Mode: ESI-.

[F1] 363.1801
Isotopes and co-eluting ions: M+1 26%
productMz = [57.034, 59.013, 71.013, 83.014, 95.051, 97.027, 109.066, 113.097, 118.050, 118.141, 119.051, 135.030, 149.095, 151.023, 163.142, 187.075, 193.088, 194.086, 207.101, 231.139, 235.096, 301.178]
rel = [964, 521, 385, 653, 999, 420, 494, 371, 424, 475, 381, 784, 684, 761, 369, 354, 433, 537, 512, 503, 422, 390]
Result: Composition C20H27O6-; not identified further. RT = 0.8 min CE 20.

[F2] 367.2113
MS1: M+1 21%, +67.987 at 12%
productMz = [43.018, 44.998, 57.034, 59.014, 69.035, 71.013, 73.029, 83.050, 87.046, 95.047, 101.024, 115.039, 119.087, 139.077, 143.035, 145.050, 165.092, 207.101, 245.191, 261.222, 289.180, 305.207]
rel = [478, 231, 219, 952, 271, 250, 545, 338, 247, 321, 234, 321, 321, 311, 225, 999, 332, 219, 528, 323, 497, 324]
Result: Ion formula probably C20H31O6-. RT = 0.8 min CE 20.
Possible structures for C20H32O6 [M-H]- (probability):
- C=C1CCC2OC2(C)CCC2CC(OC(=O)C2C)C(C)(O)CCC1OO (0.14)
- laevigatol D, CC1=CC2(O)OCC3(C)OC23CCC(C)(O)C=CCC(C)(O)C(O)CC1 (0.03)
- none of these (0.83)
Peaks:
- 43.018 C2H3O-
- 44.998 CHO2-
- 57.034 C3H5O-
- 59.014 C2H3O2-
- 69.035 C4H5O-
- 71.013 C3H3O2-
- 73.029 C3H5O2-
- 83.050 C5H7O-
- 101.024 C4H5O3-
- 119.087 C9H11-
- 139.077 C8H11O2-
- 143.035 C6H7O4-
- 145.050 C6H9O4-
- 165.092 C10H13O2-
- 245.191 C17H25O-
- 261.222 C18H29O-
- 289.180 C18H25O3- (C2H6O3 lost)

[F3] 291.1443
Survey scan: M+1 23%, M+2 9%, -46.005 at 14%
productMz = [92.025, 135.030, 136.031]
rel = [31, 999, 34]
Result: Formula candidates: C14H19N4O3- 0.29. RT = 0.8 min CE 20.

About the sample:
Source given for the study: Mesocricetus auratus
Mass spectrometer: Agilent 6545 QTOF
Preparation in this study: Right brain hemisphere snap-frozen, lipids extracted at CEMBIO; reversed-phase UHPLC (Poroshell 120 EC-C18) with Agilent 6545 QTOF-MS, positive and negative ESI, iterative MS/MS.
Sample metadata: material: Brain; chromatography: Reversed phase; Agilent InfinityLab Poroshell 120 EC-C18 (100 x 3mm,2.7um)
Project: Advanced Lipidomics Using UHPLC-ESI-QTOF-MS/MS Reveals Novel Lipids in Hibernating Syrian Hamsters
